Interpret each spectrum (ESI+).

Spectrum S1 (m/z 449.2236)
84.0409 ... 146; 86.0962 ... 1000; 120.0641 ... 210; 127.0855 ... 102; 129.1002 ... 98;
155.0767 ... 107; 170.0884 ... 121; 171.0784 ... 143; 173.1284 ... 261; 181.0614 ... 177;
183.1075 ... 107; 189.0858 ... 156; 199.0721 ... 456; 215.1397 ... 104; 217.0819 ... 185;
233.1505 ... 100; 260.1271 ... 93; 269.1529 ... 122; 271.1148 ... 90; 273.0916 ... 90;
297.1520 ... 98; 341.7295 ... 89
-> Small ions: 86.0962 C5H12N+. Formula: undetermined. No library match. RT = 91 s

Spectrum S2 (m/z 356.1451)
84.0443 ... 311 C4H6NO+; 84.0805 ... 200 C5H10N+; 86.0957 ... 284 C5H12N+; 120.0840 ... 232; 129.1022 ... 240 C6H13N2O+;
130.0459 ... 264; 148.0599 ... 144 C5H10NO4+; 155.1160 ... 191; 181.0966 ... 1000 C9H13N2O2+; 183.1138 ... 164 C9H15N2O2+;
183.1484 ... 369 C10H19N2O+; 202.0458 ... 161 C6H8N3O5+; 209.0931 ... 183 C10H13N2O3+; 211.1080 ... 174 C10H15N2O3+; 216.1266 ... 213 C13H16N2O+•;
219.1234 ... 147 C10H19O5+; 227.1053 ... 225 C13H13N3O+•; 231.0621 ... 135 C8H11N2O6+; 231.1200 ... 159; 245.1229 ... 186;
283.0645 ... 149; 334.6648 ... 156
-> Best ion formula, uncertain: C15H22N3O7+. RT = 79 s

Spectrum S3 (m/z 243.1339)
83.0622 ... 124; 84.0447 ... 700 C4H6NO+; 84.0799 ... 252 C5H10N+; 85.0468 ... 77; 86.0619 ... 73;
86.0971 ... 1000 C5H12N+; 107.0469 ... 61; 110.0247 ... 70; 110.0727 ... 103; 120.0793 ... 125;
125.0721 ... 248; 127.0485 ... 109; 129.0638 ... 142; 132.0963 ... 73; 141.0991 ... 63;
150.0674 ... 104 C9H10O2+•; 150.1085 ... 98; 154.0777 ... 170; 168.0614 ... 90; 181.0956 ... 332;
197.1328 ... 154; 240.1074 ... 89
-> Likely formula C11H18N2O4 ([M+H]+, ion C11H19N2O4+). RT = 70 s.
Structure candidates for C11H18N2O4 [M+H]+, most likely first: 0.14 Pyroglutamylleucine, CC(C)CC(NC(=O)C1CCC(=O)N1)C(=O)O | 0.06 PyroglutamylIsoleucine, CCC(C)C(NC(=O)C1CCC(=O)N1)C(=O)O | 0.80 none of these

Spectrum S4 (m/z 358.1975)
84.0451 ... 452 C4H6NO+; 84.0798 ... 446 C5H10N+; 86.0959 ... 836 C5H12N+; 102.0532 ... 260; 129.1027 ... 347 C6H13N2O+;
130.0494 ... 377 C5H8NO3+; 132.1039 ... 355; 133.1010 ... 166 C10H13+; 143.1152 ... 174; 148.0620 ... 227;
181.0988 ... 1000; 183.1481 ... 544 C10H19N2O+; 189.1226 ... 168 C8H17N2O3+; 198.1089 ... 162 C5H16N3O5+; 200.1780 ... 170;
211.1434 ... 288 C11H19N2O2+; 212.1481 ... 146; 215.1402 ... 400 C10H19N2O3+; 216.1235 ... 219 C10H18NO4+; 227.0977 ... 201;
261.1492 ... 323; 311.1334 ... 162
-> Best ion formula, uncertain: C16H28N3O6+. RT = 76 s.
Structure candidates for C16H27N3O6 [M+H]+, most likely first: 0.13 Pro-Ile-Glu, CCC(C)C(NC(=O)C1CCCN1)C(=O)NC(CCC(=O)O)C(=O)O | 0.08 Leu-Pro-Glu, CC(C)CC(N)C(=O)N1CCCC1C(=O)NC(CCC(=O)O)C(=O)O | 0.07 Ile-Pro-Glu, CCC(C)C(N)C(=O)N1CCCC1C(=O)NC(CCC(=O)O)C(=O)O | 0.07 Pro-Glu-Ile, CCC(C)C(NC(=O)C(CCC(=O)O)NC(=O)C1CCCN1)C(=O)O | 0.65 none of these

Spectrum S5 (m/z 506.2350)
116.0701 ... 177 C5H10NO2+; 147.0786 ... 189 C8H9N3+•; 150.0936 ... 290; 164.1050 ... 152; 180.1018 ... 127 C10H14NO2+;
182.0846 ... 258 C12H10N2+•; 198.1126 ... 140 C10H16NO3+; 216.1216 ... 360; 217.1237 ... 135; 225.1263 ... 264;
229.1208 ... 157 C13H15N3O+•; 230.1359 ... 193; 234.1331 ... 153 C10H20NO5+; 279.1336 ... 1000 C14H19N2O4+; 281.1487 ... 393 C14H21N2O4+;
291.1341 ... 157; 307.1296 ... 495; 309.1426 ... 330; 345.1664 ... 199 C15H25N2O7+; 422.1790 ... 169;
422.2032 ... 182 C18H32NO10+; 470.2186 ... 182
-> Likely formula C21H35N3O11 ([M+H]+, ion C21H36N3O11+). RT = 81 s.
Structure candidates for C21H35N3O11 [M+H]+, most likely first: 0.13 CC(C)C(NCC(=O)C(O)C(O)C(O)CO)C(=O)NC(CCC(=O)O)C(=O)N1CCCC1C(=O)O (in silico) | 0.87 none of these

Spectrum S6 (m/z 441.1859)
107.0483 ... 192 C7H7O+; 116.0707 ... 747 C5H10NO2+; 120.0811 ... 133 C8H10N+; 127.0868 ... 169 C6H11N2O+; 130.0505 ... 142 C5H8NO3+;
136.0786 ... 217; 143.0811 ... 162 C6H11N2O2+; 147.0749 ... 265; 169.1329 ... 355 C9H17N2O+; 171.0758 ... 182 C7H11N2O3+;
187.0748 ... 146 C12H11O2+; 214.0862 ... 169 C13H12NO2+; 219.1340 ... 134 C9H19N2O4+; 244.1250 ... 365 C19H16+•; 279.1314 ... 287;
280.1179 ... 1000 C14H18NO5+; 281.1190 ... 270; 357.1460 ... 651 C19H21N2O5+; 358.1528 ... 196 C19H22N2O5+•; 359.1602 ... 141 C19H23N2O5+;
405.1661 ... 737 C20H25N2O7+; 406.1656 ... 162
-> Likely formula C20H28N2O9 ([M+H]+, ion C20H29N2O9+). A better scan would help confirm this. RT = 80 s.
Structure candidates for C20H28N2O9 [M+H]+, most likely first: 0.06 O=C(CNC(Cc1ccc(O)cc1)C(=O)N1CCCC1C(=O)O)C(O)C(O)C(O)CO (in silico) | 0.05 O=C(O)C1CCCN1C(=O)C(Cc1ccc(O)cc1)NCC1(O)OC(CO)C(O)C1O (in silico) | 0.89 none of these

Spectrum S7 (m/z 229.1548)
84.0445 ... 1000 C4H6NO+; 84.9593 ... 77; 85.0505 ... 50; 86.0954 ... 303 C5H12N+; 87.0999 ... 65;
93.0440 ... 52 C5H5N2+; 95.0611 ... 50 C5H7N2+; 103.0536 ... 48 C8H7+; 105.9329 ... 70; 107.0473 ... 77;
116.0705 ... 243 C5H10NO2+; 128.9487 ... 75; 132.1032 ... 52; 138.0814 ... 70; 156.9488 ... 46;
165.0689 ... 72; 166.0521 ... 46; 175.0873 ... 46; 181.9495 ... 65; 182.0256 ... 181;
183.1484 ... 100 C10H19N2O+; 229.1535 ... 610 precursor
-> Likely formula C11H20N2O3 ([M+H]+, ion C11H21N2O3+). RT = 76 s

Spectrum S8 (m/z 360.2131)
84.0430 ... 30; 84.0799 ... 127 C5H10N+; 86.0583 ... 38; 86.0970 ... 1000 C5H12N+; 87.0994 ... 88;
102.0545 ... 53 C4H8NO2+; 107.0631 ... 29; 110.0709 ... 38; 127.0886 ... 31; 129.1016 ... 66 C6H13N2O+;
130.1060 ... 46; 132.0668 ... 50; 148.0610 ... 105 C5H10NO4+; 150.0621 ... 30; 183.1490 ... 73 C10H19N2O+;
185.0543 ... 75; 185.1658 ... 291 C10H21N2O+; 186.1720 ... 44; 201.1231 ... 33; 213.1573 ... 31;
244.1319 ... 40; 247.1296 ... 108 C10H19N2O5+
-> Tentatively Ile-Val-Glu, CCC(C)C(N)C(=O)NC(C(=O)NC(CCC(=O)O)C(=O)O)C(C)C or a related isomer (C16H29N3O6, [M+H]+). RT = 87 s.
Structure candidates for C16H29N3O6 [M+H]+, most likely first: 0.18 Leu-Val-Glu, CC(C)CC(N)C(=O)NC(C(=O)NC(CCC(=O)O)C(=O)O)C(C)C | 0.09 Ile-Val-Glu, CCC(C)C(N)C(=O)NC(C(=O)NC(CCC(=O)O)C(=O)O)C(C)C | 0.04 Val-Leu-Glu, CC(C)CC(NC(=O)C(N)C(C)C)C(=O)NC(CCC(=O)O)C(=O)O | 0.69 none of these

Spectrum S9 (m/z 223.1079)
83.0630 ... 44; 84.0845 ... 48; 91.0561 ... 61; 95.0593 ... 56; 103.0554 ... 207;
104.0588 ... 44; 107.0497 ... 55 C7H7O+; 113.9835 ... 55; 116.0732 ... 46; 118.9178 ... 41;
120.0816 ... 1000 C8H10N+; 121.0851 ... 68; 128.1079 ... 47; 130.0658 ... 145 C9H8N+; 131.9738 ... 55;
132.0452 ... 192 C8H6NO+; 136.9298 ... 47; 137.1090 ... 39; 157.0767 ... 48 C10H9N2+; 158.0605 ... 109 C10H8NO+;
175.0849 ... 166; 184.1068 ... 44
-> Likely formula C11H14N2O3 ([M+H]+, ion C11H15N2O3+). RT = 78 s

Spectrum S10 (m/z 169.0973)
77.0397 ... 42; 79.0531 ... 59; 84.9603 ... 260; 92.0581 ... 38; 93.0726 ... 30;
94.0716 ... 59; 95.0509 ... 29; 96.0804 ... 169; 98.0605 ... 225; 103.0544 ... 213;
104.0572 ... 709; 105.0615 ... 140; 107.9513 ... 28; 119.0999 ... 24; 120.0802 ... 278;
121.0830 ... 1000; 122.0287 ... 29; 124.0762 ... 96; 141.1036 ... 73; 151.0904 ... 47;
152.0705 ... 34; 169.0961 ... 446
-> Best ion formula, uncertain: C8H13N2O2+. RT = 70 s

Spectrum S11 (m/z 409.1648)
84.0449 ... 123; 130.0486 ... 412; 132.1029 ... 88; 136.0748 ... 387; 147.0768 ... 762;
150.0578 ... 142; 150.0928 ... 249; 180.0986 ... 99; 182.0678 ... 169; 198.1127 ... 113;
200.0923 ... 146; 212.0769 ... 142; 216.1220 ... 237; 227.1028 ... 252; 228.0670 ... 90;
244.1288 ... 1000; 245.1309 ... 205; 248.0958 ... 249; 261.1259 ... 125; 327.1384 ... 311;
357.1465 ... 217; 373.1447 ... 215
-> Neutral losses: 2 H2O to 373.1447. Small ions: 84.0449 C4H6NO+. Formula: undetermined. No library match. RT = 84 s

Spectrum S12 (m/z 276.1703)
84.0801 ... 513 C5H10N+; 86.0959 ... 443 C5H12N+; 91.0548 ... 732 C7H7+; 103.0558 ... 212; 105.0739 ... 144;
110.0591 ... 144 C6H8NO+; 112.0769 ... 235; 117.0660 ... 212 C4H9N2O2+; 120.0467 ... 184; 120.0813 ... 1000 C8H10N+;
129.1013 ... 186 C6H13N2O+; 132.1008 ... 393; 136.0739 ... 271; 175.0856 ... 695 C10H11N2O+; 186.1264 ... 441;
187.1140 ... 168; 189.1240 ... 168; 192.0398 ... 152; 218.1092 ... 156; 231.1487 ... 413 C14H19N2O+;
259.1420 ... 812; 260.1501 ... 281
-> Likely formula C15H21N3O2 ([M+H]+, ion C15H22N3O2+). RT = 82 s.
Structure candidates, most likely first: 0.15 3-(4-aminobutyl)-6-benzylpiperazine-2,5-dione, NCCCCC1NC(=O)C(Cc2ccccc2)NC1=O as [M+H]+ | 0.04 Lysylphenylalanine, NCCCCC(N)C(=O)NC(Cc1ccccc1)C(=O)O as [M+H-H2O]+ | 0.81 none of these

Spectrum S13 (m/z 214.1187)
84.0805 ... 83 C5H10N+; 84.9606 ... 133; 85.0413 ... 173; 86.0983 ... 56; 90.9014 ... 66;
98.0223 ... 82; 99.0901 ... 256; 102.0559 ... 63 C4H8NO2+; 102.9710 ... 50; 103.0550 ... 106 C8H7+;
110.0233 ... 48 C5H4NO2+; 112.0777 ... 57; 113.0331 ... 77; 115.0943 ... 48; 116.0699 ... 1000 C5H10NO2+;
117.0733 ... 59; 124.0771 ... 53; 136.0071 ... 57; 140.1416 ... 47; 152.0927 ... 52;
166.0235 ... 55; 167.1255 ... 49
-> Best ion formula, uncertain: C9H16N3O3+. RT = 77 s

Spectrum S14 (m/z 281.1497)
84.0436 ... 44 C4H6NO+; 86.0962 ... 85 C5H12N+; 91.0537 ... 171 C7H7+; 103.0541 ... 46 C8H7+; 105.0703 ... 41 C8H9+;
119.0489 ... 186 C8H7O+; 120.0803 ... 180 C8H10N+; 121.0660 ... 29; 121.0814 ... 28; 123.0439 ... 96 C7H7O2+;
129.1036 ... 42; 130.0648 ... 31; 132.0656 ... 31; 135.8621 ... 26; 136.0758 ... 1000 C8H10NO+;
137.0784 ... 58; 147.0465 ... 41; 165.0554 ... 306 C9H9O3+; 181.0303 ... 27; 182.0814 ... 101 C9H12NO3+;
219.0784 ... 29; 265.0497 ... 33
-> Likely formula C14H20N2O4 ([M+H]+, ion C14H21N2O4+). Likely class: Carboxylic acids and derivatives. RT = 81 s.
Structure candidates for C14H20N2O4 [M+H]+, most likely first: 0.13 Val-Tyr, CC(C)C(N)C(=O)NC(Cc1ccc(O)cc1)C(=O)O | 0.09 2-(5-aminopentanoylamino)-3-(4-hydroxyphenyl)propanoic acid, NCCCCC(=O)NC(Cc1ccc(O)cc1)C(=O)O | 0.06 Tyrosyl-Valine, CC(C)C(NC(=O)C(N)Cc1ccc(O)cc1)C(=O)O | 0.72 none of these

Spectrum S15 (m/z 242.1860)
84.0434 ... 971; 84.0808 ... 559 C5H10N+; 85.0400 ... 659 C3H5N2O+; 86.0955 ... 468 C5H12N+; 95.0628 ... 150;
96.0807 ... 204 C6H10N+; 110.0767 ... 143; 112.0763 ... 293 C6H10NO+; 113.0360 ... 137; 113.1068 ... 677 C6H13N2+;
119.0516 ... 114; 132.1051 ... 116; 141.1019 ... 1000 C7H13N2O+; 152.1426 ... 698 C10H18N+; 169.0810 ... 105;
170.1014 ... 164; 181.0931 ... 116; 197.1279 ... 130 C10H17N2O2+; 197.1667 ... 539; 225.1605 ... 904 C12H21N2O2+;
226.1631 ... 155; 242.1873 ... 462 precursor
-> Likely formula C12H23N3O2 ([M+H]+, ion C12H24N3O2+). RT = 75 s

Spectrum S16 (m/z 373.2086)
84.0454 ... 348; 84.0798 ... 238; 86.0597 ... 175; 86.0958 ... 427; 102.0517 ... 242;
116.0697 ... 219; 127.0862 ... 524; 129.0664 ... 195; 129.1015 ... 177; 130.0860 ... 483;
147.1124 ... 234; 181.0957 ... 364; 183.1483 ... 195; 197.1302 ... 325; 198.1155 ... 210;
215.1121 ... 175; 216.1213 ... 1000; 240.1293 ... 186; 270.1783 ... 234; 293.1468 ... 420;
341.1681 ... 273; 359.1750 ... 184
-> Small ions: 147.1124 C6H15N2O2+, 116.0697 C5H10NO2+, 86.0958 C5H12N+, 86.0597 C4H8NO+, 84.0798 C5H10N+. Formula: undetermined. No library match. RT = 87 s

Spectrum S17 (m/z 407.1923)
84.0453 ... 85 C4H6NO+; 84.0812 ... 101 C5H10N+; 96.0460 ... 62; 116.0706 ... 62 C5H10NO2+; 119.0486 ... 71 C8H7O+;
129.0655 ... 113 C5H9N2O2+; 129.1042 ... 114; 130.0499 ... 314 C5H8NO3+; 136.0753 ... 354 C8H10NO+; 147.0768 ... 869 C5H11N2O3+;
148.0769 ... 135; 150.0567 ... 69; 166.0868 ... 67 C9H12NO2+; 195.1472 ... 110; 216.1214 ... 177;
227.1055 ... 156; 228.0640 ... 65; 233.1264 ... 166; 242.0953 ... 64 C18H12N+; 244.1293 ... 1000 C10H18N3O4+;
245.1316 ... 186; 249.0989 ... 116 C11H13N4O3+
-> Likely formula C19H26N4O6 ([M+H]+, ion C19H27N4O6+). RT = 76 s.
Structure candidates for C19H26N4O6 [M+H]+, most likely first: 0.35 Tyr-Pro-Gln, NC(=O)CCC(NC(=O)C1CCCN1C(=O)C(N)Cc1ccc(O)cc1)C(=O)O | 0.07 Pro-Tyr-Gln, NC(=O)CCC(NC(=O)C(Cc1ccc(O)cc1)NC(=O)C1CCCN1)C(=O)O | 0.58 none of these

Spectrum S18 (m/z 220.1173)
91.0543 ... 79 C7H7+; 103.0548 ... 338 C8H7+; 104.0679 ... 72; 110.0655 ... 72; 112.9925 ... 107;
119.0472 ... 72; 120.0802 ... 1000 C8H10N+; 124.0757 ... 182 C7H10NO+; 128.0035 ... 93; 130.0613 ... 96;
132.0510 ... 79; 133.0500 ... 90 C5H9O4+; 136.9238 ... 121; 142.0348 ... 80; 146.0596 ... 113;
154.0219 ... 77; 158.0139 ... 80; 158.0607 ... 458; 163.0557 ... 76; 173.0427 ... 82;
182.0258 ... 86; 193.0319 ... 74
-> Composition C9H18NO5+; not identified further. A better scan would help confirm this. RT = 80 s.
Structure candidates for C9H17NO5 [M+H]+, most likely first: 0.21 pantothenic acid, CC(C)(CO)C(O)C(=O)NCCC(=O)O | 0.79 none of these

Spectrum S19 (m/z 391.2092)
81.0330 ... 154 C5H5O+; 84.0460 ... 195; 84.0818 ... 449 C5H10N+; 98.0607 ... 188 C5H8NO+; 110.0623 ... 219;
120.0798 ... 299 C8H10N+; 129.1003 ... 275; 130.0885 ... 285; 134.0461 ... 176; 143.0788 ... 221;
147.1118 ... 291; 181.1380 ... 209; 196.0989 ... 344 C13H12N2+•; 198.1133 ... 158 C10H16NO3+; 214.1068 ... 297 C10H16NO4+;
226.1542 ... 156; 229.1520 ... 225; 244.1663 ... 322; 325.1219 ... 205; 355.1851 ... 1000 C17H27N2O6+;
356.1945 ... 299 C17H28N2O6+•; 373.2029 ... 211
-> Best ion formula, uncertain: C17H31N2O8+. A better scan would help confirm this. RT = 86 s

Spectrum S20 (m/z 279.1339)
84.0816 ... 32; 86.0958 ... 25; 91.0538 ... 145 C7H7+; 92.0562 ... 23; 100.0206 ... 44;
103.0540 ... 46 C8H7+; 116.0710 ... 220 C5H10NO2+; 117.0735 ... 39; 118.0677 ... 22; 119.0495 ... 138 C8H7O+;
120.0519 ... 26; 120.0803 ... 166 C8H10N+; 121.0830 ... 82; 131.0459 ... 32; 132.0638 ... 98;
136.0757 ... 1000 C8H10NO+; 137.0793 ... 32; 148.0851 ... 22; 176.0869 ... 52; 177.0747 ... 30;
199.0419 ... 27; 260.1446 ... 23
-> Tentatively tyrosyl-proline, NC(Cc1ccc(O)cc1)C(=O)N1CCCC1C(=O)O or a related isomer (C14H18N2O4, [M+H]+). RT = 89 s.
Structure candidates for C14H18N2O4 [M+H]+, most likely first: 0.64 tyrosyl-proline, NC(Cc1ccc(O)cc1)C(=O)N1CCCC1C(=O)O | 0.04 NC(Cc1ccccc1)C(=O)N1CC(O)CC1C(=O)O | 0.32 none of these

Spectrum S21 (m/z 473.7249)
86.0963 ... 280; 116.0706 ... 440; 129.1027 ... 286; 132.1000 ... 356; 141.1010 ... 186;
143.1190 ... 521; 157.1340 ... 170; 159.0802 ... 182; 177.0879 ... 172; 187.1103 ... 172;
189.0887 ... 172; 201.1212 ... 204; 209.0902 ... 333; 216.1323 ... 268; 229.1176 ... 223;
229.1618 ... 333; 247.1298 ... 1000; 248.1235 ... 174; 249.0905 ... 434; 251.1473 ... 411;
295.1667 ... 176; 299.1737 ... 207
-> Small ions: 157.1340 C8H17N2O+, 129.1027 C6H13N2O+, 116.0706 C5H10NO2+, 86.0963 C5H12N+. Formula: undetermined. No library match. RT = 80 s

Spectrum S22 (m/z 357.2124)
84.0444 ... 314 C4H6NO+; 84.0825 ... 202; 86.0594 ... 130 C4H8NO+; 86.0962 ... 396 C5H12N+; 114.0927 ... 95;
129.1021 ... 898 C6H13N2O+; 130.0498 ... 349 C5H8NO3+; 130.1037 ... 110; 139.0876 ... 95; 143.1191 ... 111;
147.0742 ... 249; 148.0636 ... 124 C8H8N2O+•; 171.0801 ... 110 C12H11O+; 176.8542 ... 110; 183.0759 ... 142 C8H11N2O3+;
185.0566 ... 102 C7H9N2O4+; 216.1227 ... 336 C10H18NO4+; 240.1425 ... 146; 244.1318 ... 1000; 268.1314 ... 108;
304.0105 ... 127; 357.2119 ... 108 precursor
-> Likely formula C16H28N4O5 ([M+H]+, ion C16H29N4O5+). A better scan would help confirm this. RT = 84 s.
Structure candidates for C16H28N4O5 [M+H]+, most likely first: 0.28 Ile-Pro-Gln, CCC(C)C(N)C(=O)N1CCCC1C(=O)NC(CCC(N)=O)C(=O)O | 0.14 Leu-Pro-Gln, CC(C)CC(N)C(=O)N1CCCC1C(=O)NC(CCC(N)=O)C(=O)O | 0.58 none of these

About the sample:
Sample origin: Prevotella denticola
Acquired on: maXis
Preparation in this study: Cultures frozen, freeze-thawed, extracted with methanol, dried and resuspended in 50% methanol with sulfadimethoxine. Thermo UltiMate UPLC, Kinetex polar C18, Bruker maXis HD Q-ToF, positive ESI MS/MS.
Material: bacterial culture
Time: 72 h anaerobic incubation
Medium: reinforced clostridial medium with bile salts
Extract: methanol
Strain: Prevotella denticola F0289, Oral Taxon 291
Method: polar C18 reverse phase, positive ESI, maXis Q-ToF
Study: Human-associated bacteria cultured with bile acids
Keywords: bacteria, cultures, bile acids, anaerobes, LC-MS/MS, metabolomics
